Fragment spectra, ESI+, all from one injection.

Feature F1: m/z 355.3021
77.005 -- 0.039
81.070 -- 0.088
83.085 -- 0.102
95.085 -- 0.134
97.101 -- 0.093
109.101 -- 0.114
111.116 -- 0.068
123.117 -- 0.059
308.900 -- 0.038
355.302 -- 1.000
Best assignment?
By mass alone: 123.117 C9H15+, 111.116 C8H15+, 109.101 C8H13+, 97.101 C7H13+, 95.085 C7H11+, 83.085 C6H11+, 81.070 C6H9+. Ranked ion formulas (unconfirmed): C22H43OS+ (88% of fragment height). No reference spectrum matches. Retention 427 s.

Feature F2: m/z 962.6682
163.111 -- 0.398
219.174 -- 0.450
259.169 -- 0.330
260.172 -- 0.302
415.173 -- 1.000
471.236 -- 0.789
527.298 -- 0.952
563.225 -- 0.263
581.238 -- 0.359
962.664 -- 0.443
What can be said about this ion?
By mass alone: 163.111 C11H15O+. No confident formula. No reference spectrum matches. Retention 450 s.

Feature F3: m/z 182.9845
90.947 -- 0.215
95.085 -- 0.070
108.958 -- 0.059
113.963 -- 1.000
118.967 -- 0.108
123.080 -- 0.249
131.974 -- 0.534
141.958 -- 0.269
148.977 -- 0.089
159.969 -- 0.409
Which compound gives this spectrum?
Reads as inorganic or metal-containing ion. Retention 444 s.

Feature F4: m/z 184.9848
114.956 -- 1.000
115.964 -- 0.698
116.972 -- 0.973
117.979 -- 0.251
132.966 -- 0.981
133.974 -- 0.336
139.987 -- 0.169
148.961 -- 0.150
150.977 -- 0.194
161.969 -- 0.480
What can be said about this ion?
Reads as inorganic or metal-containing ion. Retention 496 s.

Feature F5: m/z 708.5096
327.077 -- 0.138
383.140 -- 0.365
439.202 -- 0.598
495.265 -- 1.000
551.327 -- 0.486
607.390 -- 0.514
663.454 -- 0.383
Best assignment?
Precursor loses C2H7N to 663.454. Ranked ion formulas (unconfirmed): C44H71NO4P+ (96% of fragment height). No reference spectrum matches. Retention 464 s.

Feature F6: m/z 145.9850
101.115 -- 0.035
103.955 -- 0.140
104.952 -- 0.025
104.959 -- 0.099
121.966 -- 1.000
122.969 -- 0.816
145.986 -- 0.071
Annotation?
Reads as inorganic or metal-containing ion. Retention 443 s.

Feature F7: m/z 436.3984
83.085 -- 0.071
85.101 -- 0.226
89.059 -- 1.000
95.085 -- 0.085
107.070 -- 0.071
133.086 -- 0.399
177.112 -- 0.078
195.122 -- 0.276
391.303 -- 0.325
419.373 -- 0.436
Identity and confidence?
[M+NH4]+ of C24H50O5; a weak lead is 2-[2-[2-(2-hexadecoxyethoxy)ethoxy]ethoxy]ethanol, CCCCCCCCCCCCCCCCOCCOCCOCCOCCO or something close to it. Retention 422 s.
Peak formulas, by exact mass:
  419.373 = C24H51O5+
  195.122 = C8H19O5+
  107.070 = C4H11O3+
  95.085 = C7H11+
  85.101 = C6H13+
  83.085 = C6H11+
Candidates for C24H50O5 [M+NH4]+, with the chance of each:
  0.53 2-[2-[2-(2-hexadecoxyethoxy)ethoxy]ethoxy]ethanol, CCCCCCCCCCCCCCCCOCCOCCOCCOCCO
  0.47 not listed

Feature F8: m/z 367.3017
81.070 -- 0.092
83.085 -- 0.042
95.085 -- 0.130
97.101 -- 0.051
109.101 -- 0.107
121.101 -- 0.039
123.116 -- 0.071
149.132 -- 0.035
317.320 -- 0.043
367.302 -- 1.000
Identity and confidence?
By mass alone: 149.132 C11H17+, 123.116 C9H15+, 121.101 C9H13+, 109.101 C8H13+, 97.101 C7H13+, 95.085 C7H11+, 83.085 C6H11+, 81.070 C6H9+. Ranked ion formulas (unconfirmed): C23H43OS+ (95% of fragment height). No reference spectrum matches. Retention 425 s.

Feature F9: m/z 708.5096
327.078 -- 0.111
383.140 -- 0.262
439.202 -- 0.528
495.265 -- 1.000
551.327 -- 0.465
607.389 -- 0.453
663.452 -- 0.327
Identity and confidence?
Tentative composition C45H71ClNO3+. A better scan would help confirm this. Retention 517 s.
Peak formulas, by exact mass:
  663.452 = C43H64ClO3+
  607.389 = C39H56ClO3+
  551.327 = C35H48ClO3+
  495.265 = C31H40ClO3+
  439.202 = C27H32ClO3+
  383.140 = C23H24ClO3+
  327.078 = C19H16ClO3+

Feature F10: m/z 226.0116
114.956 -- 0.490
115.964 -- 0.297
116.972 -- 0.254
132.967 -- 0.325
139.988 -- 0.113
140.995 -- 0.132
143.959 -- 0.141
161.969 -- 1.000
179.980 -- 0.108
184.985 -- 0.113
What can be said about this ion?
Reads as inorganic or metal-containing ion. Retention 463 s.

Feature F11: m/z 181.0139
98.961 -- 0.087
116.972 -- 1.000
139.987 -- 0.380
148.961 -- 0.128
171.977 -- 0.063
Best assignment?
Reads as inorganic or metal-containing ion. Retention 550 s.

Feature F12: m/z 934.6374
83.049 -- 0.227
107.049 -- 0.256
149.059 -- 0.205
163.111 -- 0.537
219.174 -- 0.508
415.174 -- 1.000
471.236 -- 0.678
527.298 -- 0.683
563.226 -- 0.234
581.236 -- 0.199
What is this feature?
Likely CC(C)(C)c1cc(CCC(=O)OCC(CO)(COC(=O)CCc2cc(C(C)(C)C)c(O)c(C(C)(C)C)c2)COC(=O)CCc2cc(C(C)(C)C)c(O)c(C(C)(C)C)c2)cc(C(C)(C)C)c1O (C56H84O10, [M+NH4]+). Retention 450 s.
Peak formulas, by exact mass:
  581.236 = C32H37O10+
  527.298 = C31H43O7+
  471.236 = C27H35O7+
  415.174 = C23H27O7+
  219.174 = C15H23O+ from *Cc1cc(C(C)(C)C)c(O)c(C(C)(C)C)c1
  163.111 = C11H15O+
  149.059 = C9H9O2+
  107.049 = C7H7O+ hydroxybenzyl
  83.049 = C5H7O+
Candidates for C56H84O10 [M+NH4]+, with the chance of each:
  0.75 CC(C)(C)c1cc(CCC(=O)OCC(CO)(COC(=O)CCc2cc(C(C)(C)C)c(O)c(C(C)(C)C)c2)COC(=O)CCc2cc(C(C)(C)C)c(O)c(C(C)(C)C)c2)cc(C(C)(C)C)c1O
  0.25 not listed

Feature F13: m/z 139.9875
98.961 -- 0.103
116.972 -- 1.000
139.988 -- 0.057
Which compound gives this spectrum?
Reads as inorganic or metal-containing ion. Retention 509 s.

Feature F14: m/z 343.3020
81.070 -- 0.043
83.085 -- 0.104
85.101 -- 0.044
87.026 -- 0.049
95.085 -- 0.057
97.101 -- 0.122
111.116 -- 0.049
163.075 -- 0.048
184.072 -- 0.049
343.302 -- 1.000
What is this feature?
By mass alone: 111.116 C8H15+, 97.101 C7H13+, 95.085 C7H11+, 85.101 C6H13+, 83.085 C6H11+, 81.070 C6H9+. Ranked ion formulas (unconfirmed): C21H43OS+ (80% of fragment height). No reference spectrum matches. Retention 427 s.

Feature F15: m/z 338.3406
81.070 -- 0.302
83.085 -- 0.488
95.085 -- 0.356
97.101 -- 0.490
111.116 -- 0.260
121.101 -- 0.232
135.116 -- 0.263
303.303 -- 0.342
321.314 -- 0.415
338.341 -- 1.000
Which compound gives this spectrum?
C22H44NO+; most likely C22H43NO as [M+H]+. No structure assigned. Class: Fatty Acyls. Retention 439 s.
Peak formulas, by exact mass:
  338.341 = C22H44NO+ precursor
  321.314 = C22H41O+
  303.303 = C22H39+
  135.116 = C10H15+
  121.101 = C9H13+
  111.116 = C8H15+
  97.101 = C7H13+
  95.085 = C7H11+
  83.085 = C6H11+
  81.070 = C6H9+

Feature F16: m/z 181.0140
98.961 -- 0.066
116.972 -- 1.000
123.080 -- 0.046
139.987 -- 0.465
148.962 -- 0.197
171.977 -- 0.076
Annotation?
Reads as inorganic or metal-containing ion. Retention 465 s.

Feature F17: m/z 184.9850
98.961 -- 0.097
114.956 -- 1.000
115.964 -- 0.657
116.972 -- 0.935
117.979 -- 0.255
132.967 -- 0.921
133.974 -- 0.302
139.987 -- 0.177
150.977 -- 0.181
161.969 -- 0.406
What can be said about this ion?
Reads as inorganic or metal-containing ion. Retention 465 s.

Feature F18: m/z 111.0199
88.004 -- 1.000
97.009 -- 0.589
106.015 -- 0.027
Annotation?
Tentative composition C2H8O3P+. A better scan would help confirm this. Much of the strong signal is not assigned to this ion. Retention 472 s.

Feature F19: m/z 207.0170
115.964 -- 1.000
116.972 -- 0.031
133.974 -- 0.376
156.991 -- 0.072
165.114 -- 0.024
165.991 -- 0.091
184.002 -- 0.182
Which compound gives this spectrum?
Reads as inorganic or metal-containing ion. A better scan would help confirm this. Retention 531 s.

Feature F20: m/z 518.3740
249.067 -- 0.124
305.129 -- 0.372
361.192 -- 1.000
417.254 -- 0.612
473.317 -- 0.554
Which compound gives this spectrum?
Precursor loses C2H7N to 473.317. Ranked ion formulas (unconfirmed): C31H53NO3P+ (100% of fragment height). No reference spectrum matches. Retention 440 s.

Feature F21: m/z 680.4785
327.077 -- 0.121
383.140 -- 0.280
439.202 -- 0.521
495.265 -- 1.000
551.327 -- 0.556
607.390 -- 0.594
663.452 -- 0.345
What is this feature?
Likely Tris(2,4-di-tert-butylphenyl)phosphate, CC(C)(C)c1ccc(OP(=O)(Oc2ccc(C(C)(C)C)cc2C(C)(C)C)Oc2ccc(C(C)(C)C)cc2C(C)(C)C)c(C(C)(C)C)c1 (C42H63O4P, [M+NH4]+). Class: Organic phosphoric acids and derivatives. Retention 520 s.
Peak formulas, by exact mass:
  663.452 = C42H64O4P+
  607.390 = C38H56O4P+
  551.327 = C34H48O4P+
  495.265 = C30H40O4P+
  439.202 = C26H32O4P+
  383.140 = C22H24O4P+
  327.077 = C18H16O4P+
Candidates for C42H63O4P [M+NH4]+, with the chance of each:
  0.84 Tris(2,4-di-tert-butylphenyl)phosphate, CC(C)(C)c1ccc(OP(=O)(Oc2ccc(C(C)(C)C)cc2C(C)(C)C)Oc2ccc(C(C)(C)C)cc2C(C)(C)C)c(C(C)(C)C)c1
  0.16 not listed

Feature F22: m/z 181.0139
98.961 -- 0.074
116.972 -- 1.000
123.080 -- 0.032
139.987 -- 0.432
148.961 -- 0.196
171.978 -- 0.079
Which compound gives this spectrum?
Reads as inorganic or metal-containing ion. Retention 523 s.

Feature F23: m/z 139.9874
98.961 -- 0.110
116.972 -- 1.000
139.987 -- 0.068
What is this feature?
Reads as inorganic or metal-containing ion. Retention 545 s.

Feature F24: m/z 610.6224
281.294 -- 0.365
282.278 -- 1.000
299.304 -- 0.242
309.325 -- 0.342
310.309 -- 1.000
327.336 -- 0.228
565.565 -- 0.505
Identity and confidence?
Tentative composition C38H80N3O2+. This ion alone may not settle the call. Retention 477 s.
Peak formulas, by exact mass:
  565.565 = C36H73N2O2+
  327.336 = C20H43N2O+
  310.309 = C20H40NO+
  309.325 = C20H41N2+
  299.304 = C18H39N2O+
  282.278 = C18H36NO+
  281.294 = C18H37N2+

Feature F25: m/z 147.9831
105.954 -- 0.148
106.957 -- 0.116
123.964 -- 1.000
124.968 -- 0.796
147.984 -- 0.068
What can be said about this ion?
Reads as inorganic or metal-containing ion. Retention 431 s.

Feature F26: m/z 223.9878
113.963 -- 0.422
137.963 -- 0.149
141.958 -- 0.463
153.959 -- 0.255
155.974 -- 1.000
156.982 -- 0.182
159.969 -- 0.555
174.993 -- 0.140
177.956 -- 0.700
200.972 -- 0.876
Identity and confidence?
Reads as inorganic or metal-containing ion. Retention 420 s.

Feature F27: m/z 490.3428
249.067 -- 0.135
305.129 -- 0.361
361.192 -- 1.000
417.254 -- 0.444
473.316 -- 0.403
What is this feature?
Tentative composition C29H49NO3P+. Class: Benzene and substituted derivatives. Retention 440 s.
Peak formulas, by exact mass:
  473.316 = C29H46O3P+
  417.254 = C25H38O3P+
  361.192 = C21H30O3P+
  305.129 = C17H22O3P+
  249.067 = C13H14O3P+
Candidates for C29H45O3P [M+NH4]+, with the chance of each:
  0.30 bis(2,4-ditert-butylphenyl) methyl phosphite, COP(Oc1ccc(C(C)(C)C)cc1C(C)(C)C)Oc1ccc(C(C)(C)C)cc1C(C)(C)C
  0.11 CC(C)(C)c1ccc(OP(C)(=O)Oc2ccc(C(C)(C)C)cc2C(C)(C)C)c(C(C)(C)C)c1
  0.59 not listed

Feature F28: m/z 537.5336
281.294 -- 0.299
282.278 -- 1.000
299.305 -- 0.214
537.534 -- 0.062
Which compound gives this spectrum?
Likely N-[2-(hexadecanoylamino)ethyl]hexadecanamide, CCCCCCCCCCCCCCCC(=O)NCCNC(=O)CCCCCCCCCCCCCCC or a close isomer (C34H68N2O2, [M+H]+). Class: Fatty Acyls. Retention 553 s.
Peak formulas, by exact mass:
  537.534 = C34H69N2O2+ precursor
  299.305 = C18H39N2O+
  282.278 = C18H36NO+
  281.294 = C18H37N2+
Candidates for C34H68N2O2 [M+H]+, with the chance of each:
  0.73 N-[2-(hexadecanoylamino)ethyl]hexadecanamide, CCCCCCCCCCCCCCCC(=O)NCCNC(=O)CCCCCCCCCCCCCCC
  0.04 2-hexyl-N-[2-(2-hexyldecanoylamino)ethyl]decanamide, CCCCCCCCC(CCCCCC)C(=O)NCCNC(=O)C(CCCCCC)CCCCCCCC
  0.23 not listed

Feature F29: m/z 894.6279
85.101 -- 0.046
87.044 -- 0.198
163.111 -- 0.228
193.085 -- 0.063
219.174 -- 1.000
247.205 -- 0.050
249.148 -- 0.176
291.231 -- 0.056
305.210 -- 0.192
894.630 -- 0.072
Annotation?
By mass alone: 163.111 C11H15O+, 87.044 C4H7O2+. No confident formula. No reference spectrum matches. Retention 438 s.

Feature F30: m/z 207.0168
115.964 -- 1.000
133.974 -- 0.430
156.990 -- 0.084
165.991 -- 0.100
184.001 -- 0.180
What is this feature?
Reads as inorganic or metal-containing ion. A better scan would help confirm this. Retention 500 s.

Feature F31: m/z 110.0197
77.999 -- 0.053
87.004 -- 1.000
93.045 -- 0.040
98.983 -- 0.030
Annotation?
Probably not a sample metabolite as such: magnesium adduct ion, MgC2H4N3O+. A better scan would help confirm this. Retention 444 s.

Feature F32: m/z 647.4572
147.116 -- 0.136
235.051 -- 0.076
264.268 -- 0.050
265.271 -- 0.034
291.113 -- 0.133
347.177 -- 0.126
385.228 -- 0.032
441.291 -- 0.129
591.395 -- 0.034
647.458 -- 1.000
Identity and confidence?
[M+H]+ of C42H63O3P; best candidate, uncertain: Irgafos 168, CC(C)(C)c1ccc(OP(Oc2ccc(C(C)(C)C)cc2C(C)(C)C)Oc2ccc(C(C)(C)C)cc2C(C)(C)C)c(C(C)(C)C)c1. Class: Benzene and substituted derivatives. Retention 466 s.
Peak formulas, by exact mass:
  647.458 = C42H64O3P+ precursor
  591.395 = C38H56O3P+
  347.177 = C20H28O3P+
  291.113 = C16H20O3P+
  235.051 = C12H12O3P+
  147.116 = C11H15+
Candidates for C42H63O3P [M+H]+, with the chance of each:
  0.61 Irgafos 168, CC(C)(C)c1ccc(OP(Oc2ccc(C(C)(C)C)cc2C(C)(C)C)Oc2ccc(C(C)(C)C)cc2C(C)(C)C)c(C(C)(C)C)c1
  0.04 tris(3,5-ditert-butylphenyl) phosphite, CC(C)(C)c1cc(OP(Oc2cc(C(C)(C)C)cc(C(C)(C)C)c2)Oc2cc(C(C)(C)C)cc(C(C)(C)C)c2)cc(C(C)(C)C)c1
  0.35 not listed

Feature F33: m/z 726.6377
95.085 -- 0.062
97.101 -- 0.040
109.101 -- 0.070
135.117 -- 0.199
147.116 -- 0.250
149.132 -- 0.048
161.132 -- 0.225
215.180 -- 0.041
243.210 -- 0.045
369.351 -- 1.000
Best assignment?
Tentatively the lipid CE 20:2;O2 (C47H80O4, [M+NH4]+). Retention 536 s.
Peak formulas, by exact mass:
  369.351 = C27H45+
  243.210 = C18H27+
  215.180 = C16H23+
  161.132 = C12H17+
  149.132 = C11H17+
  147.116 = C11H15+
  135.117 = C10H15+
  109.101 = C8H13+
  97.101 = C7H13+
  95.085 = C7H11+

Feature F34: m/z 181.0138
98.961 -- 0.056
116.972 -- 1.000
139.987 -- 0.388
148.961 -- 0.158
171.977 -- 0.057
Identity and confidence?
Reads as inorganic or metal-containing ion. Retention 489 s.

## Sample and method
Source: Homo sapiens
Mass spectrometer: Q Exactive
Run details: method: C18 reverse phase, ESI positive, Q Exactive; extract: methanol-water (1:1); clinical group: no disease reported; material: tooth powder
Data set: phase2 1000 teeth
Keywords: Teeth, Stains
